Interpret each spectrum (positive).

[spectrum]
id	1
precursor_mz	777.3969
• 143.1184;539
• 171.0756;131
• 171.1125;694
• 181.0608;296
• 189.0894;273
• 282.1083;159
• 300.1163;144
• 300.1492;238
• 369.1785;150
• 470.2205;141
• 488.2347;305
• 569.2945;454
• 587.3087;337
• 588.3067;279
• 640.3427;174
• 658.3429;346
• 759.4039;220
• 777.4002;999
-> Fragments with one fitting formula: 143.1184 C7H15N2O+. Retention time: 2.0 min.

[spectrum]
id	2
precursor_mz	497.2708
• 86.0959;39
• 116.0703;27
• 127.0861;183 [C6H11N2O+]
• 133.0612;19
• 155.0807;201 [C7H11N2O2+]
• 171.0766;16
• 213.0830;25
• 222.1539;15
• 230.1134;999 [C9H16N3O4+]
• 231.1155;92
• 232.1139;16
• 240.1680;56
• 244.1361;17
• 268.1670;49
• 343.2023;16
• 345.1710;25
• 365.2183;21
• 497.2671;93 [precursor]
-> [M+H]+ of C22H36N6O7; a weak lead is CCC(C)C(NC(=O)C1CCCN1C(=O)CN)C(=O)N1CCCC1C(=O)NC(CC(N)=O)C(=O)O or something close to it. Likely class: Polypeptides. Confidence 0.52. Retention time: 2.0 min.
Possible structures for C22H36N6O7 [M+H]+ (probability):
  CCC(C)C(NC(=O)C1CCCN1C(=O)CN)C(=O)N1CCCC1C(=O)NC(CC(N)=O)C(=O)O 30%
  CC(C)CC(NC(=O)C1CCCN1C(=O)CN)C(=O)N1CCCC1C(=O)NC(CC(N)=O)C(=O)O (in silico) 10%
  something else 60%

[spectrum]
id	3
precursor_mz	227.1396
• 84.0810;122 [C5H10N+]
• 86.0579;107
• 86.0959;434 [C5H12N+]
• 101.0988;53
• 118.0650;47 [C8H8N+]
• 129.1009;313 [C6H13N2O+ loss of C5H6O2]
• 136.1098;43
• 138.1285;48 [C9H16N+ loss of C2H3NO3]
• 144.9957;43
• 149.1167;67 [C7H17O3+ loss of C4H2N2]
• 153.1333;56
• 181.1123;97
• 181.1366;110
• 205.2365;42
• 206.0817;41
• 209.1276;56 [C11H17N2O2+ loss of H2O]
• 210.1589;115
• 227.1402;999 [precursor]
-> Tentative composition C11H19N2O3+. Confidence 0.80. Retention time: 2.0 min.

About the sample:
Source given for the study: Homo sapiens
Mass spectrometer: maXis
Study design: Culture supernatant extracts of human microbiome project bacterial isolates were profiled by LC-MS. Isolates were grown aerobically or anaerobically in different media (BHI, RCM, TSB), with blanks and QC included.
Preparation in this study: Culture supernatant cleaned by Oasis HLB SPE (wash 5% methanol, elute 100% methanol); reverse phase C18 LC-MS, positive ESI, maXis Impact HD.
Material: culture supernatant
Medium: brain heart infusion broth
Method: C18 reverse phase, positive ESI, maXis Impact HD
Setting: aerobic
Strain: Streptococcus sp. CM6
Extract: SPE, 100% methanol elution
Dataset: HMP cultures full set
Keywords: bacteria, cultures, gut
